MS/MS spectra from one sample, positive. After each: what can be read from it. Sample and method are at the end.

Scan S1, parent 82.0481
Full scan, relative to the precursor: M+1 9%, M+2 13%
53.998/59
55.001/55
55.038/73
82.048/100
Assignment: Losses from the precursor: HCN to 55.038. Ion formula C4H5N2+; adduct and structure open. What was isolated is the M+1 isotope of that ion. RT 29.9 min. Energy setting: 53.

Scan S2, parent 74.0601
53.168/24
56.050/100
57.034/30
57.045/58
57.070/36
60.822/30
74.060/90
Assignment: Losses from the precursor: H2O to 56.050. Likely formula C3H7NO ([M+H]+, ion C3H8NO+). The spectrum may be mixed. RT 29.9 min. Energy setting: 53.

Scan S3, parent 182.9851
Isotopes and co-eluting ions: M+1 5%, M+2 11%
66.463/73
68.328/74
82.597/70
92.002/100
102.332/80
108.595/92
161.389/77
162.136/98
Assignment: Reads as inorganic or metal-containing ion. A better scan would help confirm this. Estimated probability 0.78. RT 29.9 min. Energy setting: 53.

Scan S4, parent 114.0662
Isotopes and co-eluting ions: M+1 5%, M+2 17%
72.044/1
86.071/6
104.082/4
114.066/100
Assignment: Losses from the precursor: CO to 86.071. [M+H]+ of C4H7N3O, probably Creatinine, CN1CC(=O)NC1=N. Estimated probability 0.71. RT 29.9 min. Energy setting: 53.
Structure candidates, most likely first: Creatinine, CN1CC(=O)NC1=N as [M+H]+, p=0.71; Creatine, CN(CC(=O)O)C(=N)N as [M+H-H2O]+, p=0.05; other, p=0.24

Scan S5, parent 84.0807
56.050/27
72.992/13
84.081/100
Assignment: Losses from the precursor: C2H4 to 56.050. Ion formula C5H10N+; adduct and structure open. A better scan would help confirm this. Estimated probability 0.98. The spectrum may be mixed. RT 29.9 min. Energy setting: 53.

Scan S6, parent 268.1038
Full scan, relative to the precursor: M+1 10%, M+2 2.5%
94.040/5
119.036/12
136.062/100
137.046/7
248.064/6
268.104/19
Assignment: Losses from the precursor: C5H8O4 to 136.062. [M+H]+ of C10H13N5O4, probably Adenosine, Nc1ncnc2c1ncn2C1OC(CO)C(O)C1O. Class: Purine nucleosides. Estimated probability 0.84. RT 29.9 min. Energy setting: 53.
Structure candidates for C10H13N5O4 [M+H]+, most likely first: Adenosine, Nc1ncnc2c1ncn2C1OC(CO)C(O)C1O, p=0.84; other, p=0.16

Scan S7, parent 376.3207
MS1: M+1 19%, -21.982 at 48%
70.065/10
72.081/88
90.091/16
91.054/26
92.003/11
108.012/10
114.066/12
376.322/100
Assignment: Tentatively CCCCCC=CCC=CCC=CCC=CCCCC(=O)OCCN(C)C or a related isomer (C24H41NO2, [M+H]+). Estimated probability 0.51. RT 29.9 min. Energy setting: 53.
Structure candidates for C24H41NO2 [M+H]+, most likely first: CCCCCC=CCC=CCC=CCC=CCCCC(=O)OCCN(C)C, p=0.31; CCCCCCC#CC1CCCC1CC=CCCCC(=O)OCCN(C)C, p=0.07; N-(4-hydroxybutyl)icosa-5,8,11,14-tetraenamide, CCCCCC=CCC=CCC=CCC=CCCCC(=O)NCCCCO, p=0.05; other, p=0.57

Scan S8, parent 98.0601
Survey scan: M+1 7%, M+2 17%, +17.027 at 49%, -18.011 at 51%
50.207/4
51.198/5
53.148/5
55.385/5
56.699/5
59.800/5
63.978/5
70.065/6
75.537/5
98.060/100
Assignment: Losses from the precursor: CO to 70.065. Ion formula C5H8NO+; adduct and structure open. A better scan would help confirm this. RT 29.9 min. Energy setting: 53.

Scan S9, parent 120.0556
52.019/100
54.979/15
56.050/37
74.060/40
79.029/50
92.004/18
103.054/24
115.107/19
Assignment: Ion formula C6H6N3+; adduct and structure open. A better scan would help confirm this. The spectrum may be mixed. RT 29.9 min. Energy setting: 53.

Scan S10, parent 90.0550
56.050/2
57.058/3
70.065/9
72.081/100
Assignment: Ion formula C3H8NO2+; adduct and structure open. Much of the strong signal is not assigned to this ion. The spectrum may be mixed. RT 30.0 min. Energy setting: 53.

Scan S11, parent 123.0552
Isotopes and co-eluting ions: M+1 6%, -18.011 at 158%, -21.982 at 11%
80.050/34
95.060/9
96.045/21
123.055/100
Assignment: Losses from the precursor: HCN to 96.045, CO to 95.060, HNCO to 80.050. [M+H]+ of C6H6N2O, probably Nicotinamide, NC(=O)c1cccnc1. Class: Pyridines and derivatives. Estimated probability 0.88. RT 30.0 min. Energy setting: 53.
Structure candidates for C6H6N2O [M+H]+, most likely first: Nicotinamide, NC(=O)c1cccnc1, p=0.88; Isonicotinamide, NC(=O)c1ccncc1, p=0.04; other, p=0.08

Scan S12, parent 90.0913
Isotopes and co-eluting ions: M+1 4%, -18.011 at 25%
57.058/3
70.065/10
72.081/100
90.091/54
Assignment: Losses from the precursor: H2O to 72.081. [M+H]+ of C4H11NO, probably Dimethylethanolamine, CN(C)CCO. Class: Organonitrogen compounds. Estimated probability 0.77. RT 30.0 min. Energy setting: 53.
Structure candidates for C4H11NO [M+H]+, most likely first: Dimethylethanolamine, CN(C)CCO, p=0.77; other, p=0.23

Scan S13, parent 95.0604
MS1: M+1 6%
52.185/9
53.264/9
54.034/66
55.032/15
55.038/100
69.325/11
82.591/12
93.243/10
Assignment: Ion formula C5H7N2+; adduct and structure open. Possibly formed in the source. Much of the strong signal is not assigned to this ion. RT 30.0 min. Energy setting: 53.

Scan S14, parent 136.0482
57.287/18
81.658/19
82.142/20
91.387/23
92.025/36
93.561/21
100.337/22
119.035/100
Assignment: Ion formula C4H7N3NaO+; adduct and structure open. This ion alone may not settle the call. The spectrum may be mixed. RT 30.0 min. Energy setting: 53.

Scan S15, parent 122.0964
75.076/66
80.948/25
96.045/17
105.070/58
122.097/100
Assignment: Losses from the precursor: NH3 to 105.070. Ion formula C8H12N+; adduct and structure open. The spectrum may be mixed. RT 30.1 min. Energy setting: 53.

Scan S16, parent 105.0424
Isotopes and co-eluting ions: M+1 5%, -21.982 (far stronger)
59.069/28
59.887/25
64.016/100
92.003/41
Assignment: Tentative composition C4H6N2Na+. Estimated probability 0.51. RT 30.1 min. Energy setting: 53.

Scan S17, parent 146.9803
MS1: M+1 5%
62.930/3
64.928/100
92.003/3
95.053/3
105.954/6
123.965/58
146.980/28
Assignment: Reads as inorganic or metal-containing ion. Estimated probability 0.80. RT 30.1 min. Energy setting: 53.

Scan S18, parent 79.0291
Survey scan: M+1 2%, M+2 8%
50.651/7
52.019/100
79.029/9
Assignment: Losses from the precursor: HCN to 52.019. Likely formula C4H2N2 ([M+H]+, ion C4H3N2+). A better scan would help confirm this. Estimated probability 0.89. RT 30.1 min. Energy setting: 53.
Structure candidates for C4H2N2 [M+H]+, most likely first: fumaronitrile, N#CC=CC#N, p=0.30; other, p=0.70

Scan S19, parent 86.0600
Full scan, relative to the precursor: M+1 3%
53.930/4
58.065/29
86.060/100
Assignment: Losses from the precursor: CO to 58.065. Ion formula C4H8NO+; adduct and structure open. A better scan would help confirm this. Estimated probability 0.96. RT 30.1 min. Energy setting: 53.
Structure candidates for C4H7NO [M+H]+, most likely first: 1,3-dimethylaziridin-2-one, CC1C(=O)N1C, p=0.11; 3-ethylaziridin-2-one, CCC1NC1=O, p=0.04; other, p=0.85

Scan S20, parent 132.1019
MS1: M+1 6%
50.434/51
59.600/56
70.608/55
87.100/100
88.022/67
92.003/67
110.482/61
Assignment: Tentative composition C6H14NO2+. Much of the strong signal is not assigned to this ion. RT 30.1 min. Energy setting: 53.

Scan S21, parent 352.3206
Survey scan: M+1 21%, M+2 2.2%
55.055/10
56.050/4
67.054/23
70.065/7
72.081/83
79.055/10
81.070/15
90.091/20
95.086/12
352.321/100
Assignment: Tentatively 2-(dimethylamino)ethyl (9Z,12Z)-octadeca-9,12-dienoate, CCCCCC=CCC=CCCCCCCCC(=O)OCCN(C)C or a related isomer (C22H41NO2, [M+H]+). Class: Fatty Acyls. Estimated probability 0.55. RT 30.2 min. Energy setting: 53.
Structure candidates for C22H41NO2 [M+H]+, most likely first: 2-(dimethylamino)ethyl (9Z,12Z)-octadeca-9,12-dienoate, CCCCCC=CCC=CCCCCCCCC(=O)OCCN(C)C, p=0.55; N-(1-hydroxybutan-2-yl)octadeca-9,12-dienamide, CCCCCC=CCC=CCCCCCCCC(=O)NC(CC)CO, p=0.05; other, p=0.40

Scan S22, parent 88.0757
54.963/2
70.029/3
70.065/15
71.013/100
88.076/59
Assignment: Ion formula C4H10NO+; adduct and structure open. A better scan would help confirm this. Much of the strong signal is not assigned to this ion. The spectrum may be mixed. RT 30.2 min. Energy setting: 53.

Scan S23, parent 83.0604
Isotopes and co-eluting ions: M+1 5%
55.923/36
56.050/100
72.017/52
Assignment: Losses from the precursor: HCN to 56.050. Likely formula C4H6N2 ([M+H]+, ion C4H7N2+). Estimated probability 0.77. RT 30.2 min. Energy setting: 53.
Structure candidates for C4H6N2 [M+H]+, most likely first: Fomepizole, Cc1cn[nH]c1, p=0.20; 1-Methylimidazole, Cn1ccnc1, p=0.07; 4-methylimidazole, Cc1cnc[nH]1, p=0.03; other, p=0.70

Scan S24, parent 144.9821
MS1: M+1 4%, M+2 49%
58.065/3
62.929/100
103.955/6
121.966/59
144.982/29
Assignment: Reads as inorganic or metal-containing ion. Estimated probability 0.80. RT 30.2 min. Energy setting: 53.

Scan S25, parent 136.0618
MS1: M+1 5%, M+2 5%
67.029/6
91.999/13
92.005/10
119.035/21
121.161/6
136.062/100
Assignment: Losses from the precursor: NH3 to 119.035. Ion formula C5H6N5+; adduct and structure open. RT 30.2 min. Energy setting: 53.

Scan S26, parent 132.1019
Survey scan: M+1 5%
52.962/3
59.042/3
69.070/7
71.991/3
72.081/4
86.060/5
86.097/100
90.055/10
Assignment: Losses from the precursor: CH2O2 to 86.097. Tentatively Leucine, CC(C)CC(N)C(=O)O or a related isomer (C6H13NO2, [M+H]+). Class: Carboxylic acids and derivatives. Estimated probability 0.54. RT 30.3 min. Energy setting: 53.
Structure candidates for C6H13NO2 [M+H]+, most likely first: Leucine, CC(C)CC(N)C(=O)O, p=0.54; Isoleucine, CCC(C)C(N)C(=O)O, p=0.06; other, p=0.40

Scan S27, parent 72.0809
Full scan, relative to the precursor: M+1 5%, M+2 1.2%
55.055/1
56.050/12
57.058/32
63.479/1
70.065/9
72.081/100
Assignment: Ion formula C4H10N+; adduct and structure open. Estimated probability 1.00. RT 30.3 min. Energy setting: 53.

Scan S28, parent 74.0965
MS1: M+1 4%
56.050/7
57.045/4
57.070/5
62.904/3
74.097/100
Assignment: Losses from the precursor: NH3 to 57.070. Ion formula C4H12N+; adduct and structure open. RT 30.3 min. Energy setting: 53.

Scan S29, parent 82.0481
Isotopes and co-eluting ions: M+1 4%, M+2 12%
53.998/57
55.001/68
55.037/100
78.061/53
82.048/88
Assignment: Losses from the precursor: HCN to 55.037. Ion formula C4H5N2+; adduct and structure open. What was isolated is the M+1 isotope of that ion. RT 30.3 min. Energy setting: 53.

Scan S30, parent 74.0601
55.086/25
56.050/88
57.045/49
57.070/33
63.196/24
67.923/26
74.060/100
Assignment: Losses from the precursor: H2O to 56.050. Likely formula C3H7NO ([M+H]+, ion C3H8NO+). The spectrum may be mixed. RT 30.3 min. Energy setting: 53.

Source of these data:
Organism or sample type: Mus musculus
Acquired on: Thermo Q Exactive Orbitrap
Preparation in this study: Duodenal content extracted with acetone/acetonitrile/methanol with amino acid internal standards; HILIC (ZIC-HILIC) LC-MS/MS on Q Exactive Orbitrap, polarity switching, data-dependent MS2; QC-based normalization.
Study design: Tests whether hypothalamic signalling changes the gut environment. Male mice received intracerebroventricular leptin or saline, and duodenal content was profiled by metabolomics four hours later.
Run details: dose: 3 µg per mouse; time: 4 h after injection; treatment: intracerebroventricular leptin; material: duodenum intestinal content
Dataset: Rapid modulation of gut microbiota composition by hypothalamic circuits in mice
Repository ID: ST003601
